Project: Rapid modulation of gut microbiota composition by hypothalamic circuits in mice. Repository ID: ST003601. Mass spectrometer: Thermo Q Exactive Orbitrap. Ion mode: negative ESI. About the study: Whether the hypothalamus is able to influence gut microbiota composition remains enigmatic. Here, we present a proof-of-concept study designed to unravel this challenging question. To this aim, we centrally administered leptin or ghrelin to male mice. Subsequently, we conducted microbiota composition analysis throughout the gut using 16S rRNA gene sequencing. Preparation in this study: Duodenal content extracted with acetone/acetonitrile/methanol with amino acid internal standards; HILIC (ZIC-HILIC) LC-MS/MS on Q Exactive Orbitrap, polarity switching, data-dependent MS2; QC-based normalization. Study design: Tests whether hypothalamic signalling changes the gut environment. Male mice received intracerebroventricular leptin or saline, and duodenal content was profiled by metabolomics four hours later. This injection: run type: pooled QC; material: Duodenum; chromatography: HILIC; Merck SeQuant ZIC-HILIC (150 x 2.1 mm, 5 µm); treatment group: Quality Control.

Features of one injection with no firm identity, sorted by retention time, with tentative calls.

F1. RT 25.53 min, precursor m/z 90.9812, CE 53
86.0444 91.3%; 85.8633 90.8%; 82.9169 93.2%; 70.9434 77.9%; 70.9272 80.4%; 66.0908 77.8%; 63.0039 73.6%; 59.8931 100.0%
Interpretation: Reads as inorganic or metal-containing ion. Confidence 0.65. The spectrum may be mixed.

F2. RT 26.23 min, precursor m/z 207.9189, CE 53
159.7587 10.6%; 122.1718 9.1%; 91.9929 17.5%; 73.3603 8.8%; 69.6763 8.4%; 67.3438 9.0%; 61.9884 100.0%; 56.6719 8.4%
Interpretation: Reads as inorganic or metal-containing ion. A better scan would help confirm this. Confidence 0.78.

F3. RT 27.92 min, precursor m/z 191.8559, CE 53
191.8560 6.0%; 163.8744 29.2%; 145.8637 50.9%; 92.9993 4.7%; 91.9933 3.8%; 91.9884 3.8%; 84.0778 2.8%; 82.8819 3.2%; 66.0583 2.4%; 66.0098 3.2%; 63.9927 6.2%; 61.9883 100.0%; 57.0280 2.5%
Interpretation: Reads as inorganic or metal-containing ion. Confidence 0.80.

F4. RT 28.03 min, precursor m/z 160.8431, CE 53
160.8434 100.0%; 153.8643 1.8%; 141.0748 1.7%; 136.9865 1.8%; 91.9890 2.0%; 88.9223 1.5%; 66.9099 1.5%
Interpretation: Reads as inorganic or metal-containing ion. Confidence 0.65.

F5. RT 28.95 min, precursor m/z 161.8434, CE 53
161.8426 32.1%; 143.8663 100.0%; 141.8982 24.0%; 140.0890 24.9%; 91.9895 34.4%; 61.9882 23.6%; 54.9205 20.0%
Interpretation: Reads as inorganic or metal-containing ion. A better scan would help confirm this. Confidence 0.78. The spectrum may be mixed.

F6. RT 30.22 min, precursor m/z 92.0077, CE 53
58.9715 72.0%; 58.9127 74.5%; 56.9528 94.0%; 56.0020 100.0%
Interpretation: Reads as inorganic or metal-containing ion. Confidence 0.65.

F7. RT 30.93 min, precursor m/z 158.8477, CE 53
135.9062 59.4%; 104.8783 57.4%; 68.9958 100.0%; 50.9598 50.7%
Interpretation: Reads as inorganic or metal-containing ion. Confidence 0.65.

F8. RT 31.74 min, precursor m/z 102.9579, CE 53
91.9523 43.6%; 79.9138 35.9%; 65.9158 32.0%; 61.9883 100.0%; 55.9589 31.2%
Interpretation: Reads as inorganic or metal-containing ion. Confidence 0.65.

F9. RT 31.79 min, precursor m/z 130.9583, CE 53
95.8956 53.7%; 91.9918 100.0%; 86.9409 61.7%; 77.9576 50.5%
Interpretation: Reads as inorganic or metal-containing ion. Confidence 0.65. The spectrum may be mixed.

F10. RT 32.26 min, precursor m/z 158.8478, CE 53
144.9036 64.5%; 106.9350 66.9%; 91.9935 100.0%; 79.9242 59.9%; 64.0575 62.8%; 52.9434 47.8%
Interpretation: Reads as inorganic or metal-containing ion. Confidence 0.65.
